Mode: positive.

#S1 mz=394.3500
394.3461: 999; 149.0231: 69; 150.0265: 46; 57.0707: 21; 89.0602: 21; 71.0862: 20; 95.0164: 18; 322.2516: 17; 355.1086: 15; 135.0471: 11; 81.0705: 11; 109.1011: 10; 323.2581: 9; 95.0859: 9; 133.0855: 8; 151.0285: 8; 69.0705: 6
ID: Low-mass fragments fit 109.1011 C8H13+, 95.0859 C7H11+, 89.0602 C4H9O2+, 81.0705 C6H9+, 71.0862 C5H11+, 69.0705 C5H9+. Possible markers: 89.0602 (polyethylene glycol unit). Formula: undetermined. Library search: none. tR 1094 s.

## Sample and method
Organism or sample type: Theonella swinhoei
MS platform: Q Exactive
Preparation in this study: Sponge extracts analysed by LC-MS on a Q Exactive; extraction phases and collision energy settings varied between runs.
Data set: Theonella swinhoei (white chemotype)
Repository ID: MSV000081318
